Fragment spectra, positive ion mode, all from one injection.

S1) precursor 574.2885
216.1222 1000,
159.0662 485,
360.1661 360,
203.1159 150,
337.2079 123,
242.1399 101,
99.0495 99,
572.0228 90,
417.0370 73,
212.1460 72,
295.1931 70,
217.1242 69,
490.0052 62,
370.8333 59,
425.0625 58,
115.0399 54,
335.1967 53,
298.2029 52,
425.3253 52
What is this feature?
Best ion formula, uncertain: C27H44NO12+. A better scan would help confirm this. It comes off at 224 s.

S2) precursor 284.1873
202.1076 1000 C9H16NO4+ loss of C6H10,
145.0502 571 C6H9O4+,
123.1188 303,
203.1108 280,
245.1508 195,
227.1445 146,
284.1872 117 precursor,
144.0685 79,
95.0846 69,
146.0514 60,
99.0481 58,
170.0737 58,
221.0161 51,
201.9763 50,
121.0972 48,
253.1582 48,
169.1090 46,
191.0197 46,
157.0135 42,
143.0973 41,
183.0679 41,
160.0569 40,
199.0363 40,
228.1283 40,
247.1681 40,
184.1010 39,
223.0650 39
Best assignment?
Composition C15H26NO4+; not identified further. A better scan would help confirm this. Estimated probability 0.92. It comes off at 240 s.

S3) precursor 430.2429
216.1235 1000 C10H18NO4+,
159.0658 305 C7H11O4+ (*CCOC(=O)CCC(=O)OC),
115.0404 156 C5H7O3+ (*C(=O)CCC(=O)OC),
123.1173 130 C9H15+,
217.1237 91 C14H17O2+,
102.0933 65,
430.2411 58 precursor,
176.0934 52 C7H14NO4+,
99.0459 36,
160.0700 29,
242.1430 24,
124.1184 19,
395.4149 19,
346.1523 19,
337.2055 13
What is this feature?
[M+H]+ of C21H35NO8, probably COC(=O)CCC(=O)OCCN1C(C)(C)CC(OC(=O)CCC(=O)OC)CC1(C)C. Estimated probability 0.78. It comes off at 188 s.
Structure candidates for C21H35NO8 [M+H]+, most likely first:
- COC(=O)CCC(=O)OCCN1C(C)(C)CC(OC(=O)CCC(=O)OC)CC1(C)C: 0.78
- something else: 0.22

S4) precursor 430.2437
216.1238 1000 C10H18NO4+,
159.0657 338 C7H11O4+ (*CCOC(=O)CCC(=O)OC),
217.1242 161,
430.2412 70 precursor,
176.0919 69 C7H14NO4+,
123.1181 63 C9H15+,
115.0400 37,
140.1439 31,
102.0902 31,
103.1004 31,
346.1463 29,
116.9944 21,
212.1679 21,
224.9521 21,
229.1377 20,
251.0491 20,
303.2178 19,
192.1703 18,
428.1296 18,
159.0175 18,
383.1348 17,
158.0832 17,
242.1358 17
Annotation?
[M+H]+ of C21H35NO8, probably COC(=O)CCC(=O)OCCN1C(C)(C)CC(OC(=O)CCC(=O)OC)CC1(C)C. Estimated probability 0.76. It comes off at 187 s.
Structure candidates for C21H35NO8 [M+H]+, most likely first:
- COC(=O)CCC(=O)OCCN1C(C)(C)CC(OC(=O)CCC(=O)OC)CC1(C)C: 0.76
- something else: 0.24

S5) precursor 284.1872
202.1081 1000 C9H16NO4+ loss of C6H10,
228.1219 293,
145.0482 259,
123.1146 159,
203.1118 144,
245.1463 98,
227.1407 90,
102.0942 64,
170.0794 54,
124.1196 54,
183.1087 52,
256.8303 49,
162.0824 48,
143.0978 45,
221.2261 43,
154.9407 41,
184.1287 40,
219.0536 40,
111.0707 39,
149.0291 39,
268.1133 38,
135.1043 36,
224.9465 35,
126.0601 33,
253.1585 33,
145.0923 32,
248.0922 32,
190.9647 30,
176.0856 30,
212.1340 30,
216.1237 30,
255.1370 30
What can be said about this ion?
Best ion formula, uncertain: C15H26NO4+. A better scan would help confirm this. Estimated probability 0.90. It comes off at 210 s.

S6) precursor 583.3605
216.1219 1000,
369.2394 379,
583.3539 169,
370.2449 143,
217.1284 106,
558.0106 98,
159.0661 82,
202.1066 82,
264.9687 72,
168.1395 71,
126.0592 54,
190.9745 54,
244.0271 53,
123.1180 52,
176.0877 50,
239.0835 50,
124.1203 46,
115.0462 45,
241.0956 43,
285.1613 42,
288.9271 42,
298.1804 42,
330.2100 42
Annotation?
Low-mass fragments fit 168.1395 C10H18NO+, 123.1180 C9H15+. It comes off at 241 s.

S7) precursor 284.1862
202.1078 1000 C9H16NO4+ loss of C6H10,
145.0503 345 C6H9O4+,
123.1187 186,
245.1472 126,
203.1065 68 C13H15O2+ loss of C2H11NO2,
227.1359 59,
228.1362 57,
162.0829 52,
282.2823 45,
107.0811 44,
209.1242 36,
115.0661 35,
170.0833 34,
246.1473 34,
161.0963 34,
262.9302 33,
196.0708 32,
195.1156 32,
255.0948 30,
124.1248 29,
228.1099 28,
123.0832 27,
217.1209 25
What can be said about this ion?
Best ion formula, uncertain: C15H26NO4+. A better scan would help confirm this. Estimated probability 0.88. It comes off at 243 s.

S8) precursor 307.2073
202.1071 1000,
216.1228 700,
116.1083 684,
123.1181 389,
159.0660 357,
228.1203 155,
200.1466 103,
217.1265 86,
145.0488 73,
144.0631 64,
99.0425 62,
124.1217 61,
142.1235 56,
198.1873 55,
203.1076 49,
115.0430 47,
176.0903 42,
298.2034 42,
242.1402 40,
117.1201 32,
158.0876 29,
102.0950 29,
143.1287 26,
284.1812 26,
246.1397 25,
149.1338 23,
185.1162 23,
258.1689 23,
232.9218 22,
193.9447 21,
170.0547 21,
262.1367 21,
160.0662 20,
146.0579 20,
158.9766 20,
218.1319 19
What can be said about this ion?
Low-mass fragments fit 142.1235 C8H16NO+, 123.1181 C9H15+, 116.1083 C6H14NO+. It comes off at 183 s.

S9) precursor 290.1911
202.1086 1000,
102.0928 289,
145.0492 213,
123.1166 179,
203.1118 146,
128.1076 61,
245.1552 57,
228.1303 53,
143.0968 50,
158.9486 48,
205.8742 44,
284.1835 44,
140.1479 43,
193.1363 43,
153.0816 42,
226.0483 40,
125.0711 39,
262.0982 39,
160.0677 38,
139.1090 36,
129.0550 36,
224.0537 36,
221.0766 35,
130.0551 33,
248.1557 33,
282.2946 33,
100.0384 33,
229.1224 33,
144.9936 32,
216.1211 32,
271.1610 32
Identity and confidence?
Low-mass fragments fit 123.1166 C9H15+, 102.0928 C5H12NO+. It comes off at 181 s.

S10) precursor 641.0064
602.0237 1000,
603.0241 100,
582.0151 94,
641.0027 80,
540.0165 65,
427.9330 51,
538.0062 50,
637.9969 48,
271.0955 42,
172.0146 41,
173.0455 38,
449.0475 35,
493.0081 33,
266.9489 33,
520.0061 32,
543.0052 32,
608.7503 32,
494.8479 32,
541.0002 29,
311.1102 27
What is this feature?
Formula candidates: C22H20NaO17P2+ (81% of fragment height). It comes off at 229 s.

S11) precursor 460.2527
246.1337 1000 C11H20NO5+,
189.0771 335 C8H13O5+,
247.1367 143,
123.1165 137 C9H15+,
159.0629 109,
216.1202 77,
460.2501 73,
101.0268 60,
115.0393 58 C5H7O3+,
273.1483 46,
108.0850 41,
203.1172 39,
102.0929 39,
145.0524 38,
184.0971 37,
272.1509 31,
239.0669 28,
360.9731 28,
304.9063 25,
235.9929 25,
253.0163 24,
297.9805 24,
190.0776 24,
124.1165 23,
275.0617 23,
201.1180 23,
233.0089 23,
344.2102 23,
206.0883 21
Annotation?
C22H38NO9+; most likely C22H37NO9 as [M+H]+. No structure assigned. A better scan would help confirm this. Estimated probability 0.81. It comes off at 177 s.
Structure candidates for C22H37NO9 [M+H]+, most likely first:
- COC(=O)CCC(=O)OC1CC(C)(C)N(CCOC(=O)CCC(=O)OCCO)C(C)(C)C1 (in silico): 0.15
- something else: 0.85

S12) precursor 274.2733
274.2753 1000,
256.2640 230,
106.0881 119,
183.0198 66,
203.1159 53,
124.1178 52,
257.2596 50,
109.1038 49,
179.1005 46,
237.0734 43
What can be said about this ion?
Composition C16H36NO2+; not identified further. It comes off at 296 s.

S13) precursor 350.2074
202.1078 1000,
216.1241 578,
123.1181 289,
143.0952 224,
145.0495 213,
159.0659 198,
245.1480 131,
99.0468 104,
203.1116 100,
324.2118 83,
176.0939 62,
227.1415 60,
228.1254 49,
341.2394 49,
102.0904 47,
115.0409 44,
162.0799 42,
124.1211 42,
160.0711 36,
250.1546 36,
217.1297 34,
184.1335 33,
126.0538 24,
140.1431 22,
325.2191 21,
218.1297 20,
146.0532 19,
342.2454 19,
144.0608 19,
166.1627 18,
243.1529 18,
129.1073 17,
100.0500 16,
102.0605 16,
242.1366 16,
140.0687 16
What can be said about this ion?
Low-mass fragments fit 123.1181 C9H15+. Formula candidates: C18H28N3O4+ (67% of fragment height). It comes off at 182 s.

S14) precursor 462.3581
362.2694 1000 C22H36NO3+,
462.3558 885 precursor,
219.1742 496 C15H23O+,
266.1761 449 C15H24NO3+,
363.2731 257,
220.1797 236,
267.1793 159,
210.1122 138 C11H16NO3+,
306.2101 137,
102.0925 129 C5H12NO+,
123.1189 90,
249.1569 83,
322.2336 68,
237.9725 64,
177.0894 62,
252.0927 60,
184.1741 57,
208.1001 56,
179.0051 54,
341.2405 51,
128.9449 50,
271.1182 50,
307.0331 50,
163.1142 48,
265.1613 46,
252.0706 45,
325.1351 45,
185.1707 44,
230.9576 44,
318.9273 43,
322.1966 43,
128.0993 42,
202.9197 42,
335.0819 42,
357.2075 42
Identity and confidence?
Best ion formula, uncertain: C28H48NO4+. A better scan would help confirm this. Estimated probability 0.82. It comes off at 300 s.

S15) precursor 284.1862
202.1076 1000 C9H16NO4+ loss of C6H10,
145.0507 128 C6H9O4+,
245.1514 116,
203.1115 114,
123.1192 108,
97.1017 62 C7H13+,
99.0472 60,
227.1400 56,
144.0683 55,
284.1881 46 precursor,
282.2754 43,
228.1239 39,
183.1143 35,
258.9215 34,
183.0831 31,
194.0958 26,
118.0481 26,
95.0869 24,
171.0863 24,
146.0535 24,
170.0795 23,
245.8958 23,
173.0405 22,
103.0570 22,
135.1143 22,
162.0780 22,
202.0646 22,
267.2806 21,
176.0432 21,
253.1562 21,
143.0956 21,
145.0298 21
Best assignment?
Composition C15H26NO4+; not identified further. A better scan would help confirm this. Estimated probability 0.91. It comes off at 209 s.

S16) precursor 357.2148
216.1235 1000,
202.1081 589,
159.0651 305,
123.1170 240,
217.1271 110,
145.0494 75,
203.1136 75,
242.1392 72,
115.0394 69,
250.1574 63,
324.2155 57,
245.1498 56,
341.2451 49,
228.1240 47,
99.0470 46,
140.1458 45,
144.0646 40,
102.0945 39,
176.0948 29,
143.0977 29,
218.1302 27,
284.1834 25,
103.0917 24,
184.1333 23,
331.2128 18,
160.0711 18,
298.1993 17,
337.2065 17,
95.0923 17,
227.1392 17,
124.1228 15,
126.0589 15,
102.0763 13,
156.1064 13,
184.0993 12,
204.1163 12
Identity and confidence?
Reads as magnesium adduct ion (MgC17H34N2O2Cl+). Estimated probability 0.51. It comes off at 199 s.

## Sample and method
Instrument: maXis
Study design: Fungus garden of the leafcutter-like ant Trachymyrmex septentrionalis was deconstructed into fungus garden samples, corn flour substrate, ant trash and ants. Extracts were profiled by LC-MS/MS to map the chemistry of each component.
This injection: method: C18 reversed phase, ESI positive, maXis Q-TOF; run type: blank
Project: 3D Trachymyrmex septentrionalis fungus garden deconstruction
